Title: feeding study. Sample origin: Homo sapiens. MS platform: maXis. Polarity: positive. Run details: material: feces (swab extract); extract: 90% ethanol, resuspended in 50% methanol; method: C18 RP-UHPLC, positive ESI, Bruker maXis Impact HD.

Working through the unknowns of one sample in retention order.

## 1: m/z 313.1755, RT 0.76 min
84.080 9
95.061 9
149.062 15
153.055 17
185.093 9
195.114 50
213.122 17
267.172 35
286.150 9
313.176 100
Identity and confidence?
Mass differences fit CH2O2 to 267.172. By mass alone: 95.061 C5H7N2+, 84.080 C5H10N+. Possible markers: 84.080 (lysine or pipecolate immonium).

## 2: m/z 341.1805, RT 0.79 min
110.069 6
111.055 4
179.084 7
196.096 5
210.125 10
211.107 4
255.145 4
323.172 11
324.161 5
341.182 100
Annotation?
Mass differences fit H2O to 323.172. Tentative formulas, best first: C20H25N2O3+ (85% of fragment height); C15H25N4O5+ (87% of fragment height).

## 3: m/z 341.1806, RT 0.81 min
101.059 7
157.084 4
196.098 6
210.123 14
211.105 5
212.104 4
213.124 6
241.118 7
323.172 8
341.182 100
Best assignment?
Mass differences fit H2O to 323.172. Tentative formulas, best first: C15H25N4O5+ (91% of fragment height).

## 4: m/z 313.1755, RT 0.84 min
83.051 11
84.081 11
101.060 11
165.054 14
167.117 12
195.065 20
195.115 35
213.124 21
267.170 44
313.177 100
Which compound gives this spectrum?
Mass differences fit CH2O2 to 267.170, C6H10O4 to 167.117. By mass alone: 84.081 C5H10N+. Possible markers: 84.081 (lysine or pipecolate immonium).

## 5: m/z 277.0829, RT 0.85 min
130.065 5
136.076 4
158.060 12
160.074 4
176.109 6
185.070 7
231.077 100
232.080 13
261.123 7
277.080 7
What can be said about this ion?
Likely formula C13H12N2O5 ([M+H]+, ion C13H13N2O5+).
Peak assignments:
  277.080: precursor
  231.077: C12H11N2O3+ loss of CH2O2
  185.070: C11H9N2O+ loss of C2H4O4
  158.060: C10H8NO+
  136.076: C8H10NO+
  130.065: C9H8N+

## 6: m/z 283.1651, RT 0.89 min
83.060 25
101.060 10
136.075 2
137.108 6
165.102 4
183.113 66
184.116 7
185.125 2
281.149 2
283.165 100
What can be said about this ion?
Ion formula probably C14H23N2O4+.
Chance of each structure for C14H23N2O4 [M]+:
  16% Cc1n(CCCCC(=O)O)cc[n+]1CCCCC(=O)O (in silico)
  84% none of these
Peak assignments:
  283.165: precursor
  183.113: C9H15N2O2+
  165.102: C9H13N2O+
  137.108: C8H13N2+
  101.060: C5H9O2+
  83.060: C4H7N2+

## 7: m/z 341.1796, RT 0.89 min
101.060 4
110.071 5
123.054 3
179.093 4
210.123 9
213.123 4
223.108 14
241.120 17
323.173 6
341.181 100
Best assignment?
Unknown.

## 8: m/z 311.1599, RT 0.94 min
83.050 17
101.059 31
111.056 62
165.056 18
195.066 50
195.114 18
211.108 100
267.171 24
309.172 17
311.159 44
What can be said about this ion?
Mass differences fit CO2 to 267.171. By mass alone: 111.056 C5H7N2O+.

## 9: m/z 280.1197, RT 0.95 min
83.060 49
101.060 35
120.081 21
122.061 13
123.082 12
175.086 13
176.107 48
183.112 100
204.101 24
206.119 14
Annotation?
Mass differences fit C2H2O3 to 206.119. By mass alone: 101.060 C5H9O2+.

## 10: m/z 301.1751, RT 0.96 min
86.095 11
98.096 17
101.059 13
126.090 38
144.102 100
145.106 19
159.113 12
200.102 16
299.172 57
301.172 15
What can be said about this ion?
Mass differences fit C8H13NO5 to 98.096. By mass alone: 98.096 C6H12N+, 86.095 C5H12N+.

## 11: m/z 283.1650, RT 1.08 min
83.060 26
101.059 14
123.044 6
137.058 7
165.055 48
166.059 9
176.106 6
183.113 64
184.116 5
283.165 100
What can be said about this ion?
Tentative formulas, best first: C14H23N2O4+ (82% of fragment height). The first would be C14H22N2O4 as [M+H]+. Assuming C14H23N2O4+: fragments: 183.113 C9H15N2O2+, 176.106 C11H14NO+, 165.055 C9H9O3+, 101.059 C5H9O2+, 83.060 C4H7N2+.

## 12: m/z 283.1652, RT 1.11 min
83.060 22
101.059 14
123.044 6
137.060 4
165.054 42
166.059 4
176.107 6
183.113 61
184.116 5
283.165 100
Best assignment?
Tentative formulas, best first: C14H23N2O4+ (86% of fragment height).

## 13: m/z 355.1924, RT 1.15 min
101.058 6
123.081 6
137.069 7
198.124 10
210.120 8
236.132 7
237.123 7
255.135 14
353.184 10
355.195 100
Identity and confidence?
Unassigned.

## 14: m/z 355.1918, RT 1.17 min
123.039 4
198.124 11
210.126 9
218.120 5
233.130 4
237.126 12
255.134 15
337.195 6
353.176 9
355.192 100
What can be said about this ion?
No annotation.

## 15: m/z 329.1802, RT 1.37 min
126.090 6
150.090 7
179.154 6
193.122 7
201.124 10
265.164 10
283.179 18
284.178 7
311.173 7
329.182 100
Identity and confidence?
Mass differences fit CH2O2 + H2O to 265.164. Tentative formulas, best first: C19H25N2O3+ (87% of fragment height).

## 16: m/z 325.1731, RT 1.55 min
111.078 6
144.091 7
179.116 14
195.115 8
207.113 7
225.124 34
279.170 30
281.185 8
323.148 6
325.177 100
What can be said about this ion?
Mass differences fit CO2 to 281.185, CH2O2 to 279.170, C6H10O4 to 179.116. Tentative formulas, best first: C16H25N2O5+ (65% of fragment height). The first would be C16H24N2O5 as [M+H]+. Assuming C16H25N2O5+: assigned ions: 281.185 C15H25N2O3+, 279.170 C15H23N2O3+, 207.113 C11H15N2O2+, 195.115 C15H15+, 179.116 C10H15N2O+, 111.078 C7H11O+.

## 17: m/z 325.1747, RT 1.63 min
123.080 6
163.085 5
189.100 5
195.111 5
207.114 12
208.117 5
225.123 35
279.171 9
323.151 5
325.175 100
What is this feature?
Mass differences fit CH2O2 to 279.171. Tentative formulas, best first: C13H29N2O5S+ (87% of fragment height).

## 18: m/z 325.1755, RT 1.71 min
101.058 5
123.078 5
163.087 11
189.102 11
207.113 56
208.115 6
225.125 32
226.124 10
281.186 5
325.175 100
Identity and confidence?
Unassigned.

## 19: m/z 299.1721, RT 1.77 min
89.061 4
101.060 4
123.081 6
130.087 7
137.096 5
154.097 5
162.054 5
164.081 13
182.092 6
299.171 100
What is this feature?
By mass alone: 130.087 C6H12NO2+.

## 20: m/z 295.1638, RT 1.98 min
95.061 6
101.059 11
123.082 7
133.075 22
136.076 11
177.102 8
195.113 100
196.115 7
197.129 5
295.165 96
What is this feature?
Ion formula probably C15H23N2O4+.
Peak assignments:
  295.165: precursor
  195.113: C10H15N2O2+
  177.102: C10H13N2O+
  136.076: C8H10NO+
  133.075: C8H9N2+
  101.059: C5H9O2+
  95.061: C5H7N2+

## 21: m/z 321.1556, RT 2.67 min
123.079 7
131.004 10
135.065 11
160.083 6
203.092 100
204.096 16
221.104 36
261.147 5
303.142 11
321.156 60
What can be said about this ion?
Ion formula probably C15H21N4O4+.
Peak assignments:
  321.156: precursor
  303.142: C15H19N4O3+ loss of H2O
  203.092: C10H11N4O+

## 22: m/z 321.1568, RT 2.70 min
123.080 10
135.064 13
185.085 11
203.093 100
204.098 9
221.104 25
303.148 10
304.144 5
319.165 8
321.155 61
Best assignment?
Ion formula probably C15H21N4O4+. A better scan would help confirm this.

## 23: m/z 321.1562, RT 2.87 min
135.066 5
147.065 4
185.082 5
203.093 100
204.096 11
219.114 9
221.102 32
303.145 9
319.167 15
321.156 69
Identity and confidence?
Ion formula probably C15H21N4O4+. A better scan would help confirm this.
Peak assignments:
  321.156: precursor
  303.145: C15H19N4O3+ loss of H2O
  221.102: C10H13N4O2+
  219.114: C12H15N2O2+
  185.082: C10H9N4+
  135.066: C6H7N4+

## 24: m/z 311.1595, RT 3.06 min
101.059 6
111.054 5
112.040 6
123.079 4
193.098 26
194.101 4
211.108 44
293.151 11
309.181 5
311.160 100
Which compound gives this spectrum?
Mass differences fit H2O to 293.151. By mass alone: 112.040 C5H6NO2+. Tentative formulas, best first: C15H23N2O5+ (85% of fragment height).

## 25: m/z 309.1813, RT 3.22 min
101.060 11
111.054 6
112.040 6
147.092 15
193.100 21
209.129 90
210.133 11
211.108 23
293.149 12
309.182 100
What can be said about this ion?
Ion formula probably C16H25N2O4+. This spectrum alone may not be enough to confirm it.
Peak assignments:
  309.182: precursor
  293.149: C15H21N2O4+ loss of CH4
  209.129: C11H17N2O2+
  193.100: C15H13+
  147.092: C9H11N2+
  112.040: C5H6NO2+
  111.054: C5H7N2O+
  101.060: C5H9O2+

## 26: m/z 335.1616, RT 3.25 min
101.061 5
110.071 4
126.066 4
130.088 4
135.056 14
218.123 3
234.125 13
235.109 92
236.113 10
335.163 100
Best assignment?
Tentative formulas, best first: C14H27N2O5S+ (81% of fragment height).

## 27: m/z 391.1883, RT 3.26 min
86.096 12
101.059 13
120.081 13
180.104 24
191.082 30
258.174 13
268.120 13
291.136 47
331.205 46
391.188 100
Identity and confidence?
By mass alone: 86.096 C5H12N+. Possible markers: 86.096 (leucine or isoleucine immonium). Tentative formulas, best first: C17H31N2O6S+ (93% of fragment height).

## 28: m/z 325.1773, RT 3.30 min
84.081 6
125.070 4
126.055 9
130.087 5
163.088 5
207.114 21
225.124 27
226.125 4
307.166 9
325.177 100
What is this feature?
Mass differences fit H2O to 307.166. By mass alone: 84.081 C5H10N+. Possible markers: 84.081 (lysine or pipecolate immonium). Tentative formulas, best first: C13H29N2O5S+ (89% of fragment height).

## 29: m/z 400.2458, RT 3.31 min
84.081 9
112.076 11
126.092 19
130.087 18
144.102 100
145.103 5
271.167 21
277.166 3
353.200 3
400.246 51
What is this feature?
By mass alone: 130.087 C6H12NO2+, 126.092 C7H12NO+, 112.076 C6H10NO+, 84.081 C5H10N+. Tentative formulas, best first: C21H38NO4S+ (87% of fragment height).

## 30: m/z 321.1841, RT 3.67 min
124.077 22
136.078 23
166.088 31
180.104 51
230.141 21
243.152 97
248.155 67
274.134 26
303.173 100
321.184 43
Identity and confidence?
Mass differences fit H2O to 303.173.

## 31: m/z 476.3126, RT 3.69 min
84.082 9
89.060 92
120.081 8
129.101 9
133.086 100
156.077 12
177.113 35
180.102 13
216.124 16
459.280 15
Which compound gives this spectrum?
By mass alone: 89.060 C4H9O2+, 84.082 C5H10N+. Possible markers: 89.060 (polyethylene glycol unit).

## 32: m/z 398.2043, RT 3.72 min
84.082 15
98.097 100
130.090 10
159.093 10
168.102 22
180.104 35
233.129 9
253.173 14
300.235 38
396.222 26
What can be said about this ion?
By mass alone: 98.097 C6H12N+, 84.082 C5H10N+. Possible markers: 84.082 (lysine or pipecolate immonium).

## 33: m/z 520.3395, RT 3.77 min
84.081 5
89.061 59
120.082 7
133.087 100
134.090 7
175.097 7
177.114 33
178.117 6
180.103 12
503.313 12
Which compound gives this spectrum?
Mass differences fit NH3 to 503.313. By mass alone: 89.061 C4H9O2+. Possible markers: 89.061 (polyethylene glycol unit). Tentative formulas, best first: C25H50N3O6S+ (90% of fragment height).

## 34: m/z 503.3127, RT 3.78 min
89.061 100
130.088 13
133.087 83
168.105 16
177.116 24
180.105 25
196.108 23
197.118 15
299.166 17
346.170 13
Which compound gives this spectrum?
By mass alone: 89.061 C4H9O2+. Possible markers: 89.061 (polyethylene glycol unit).
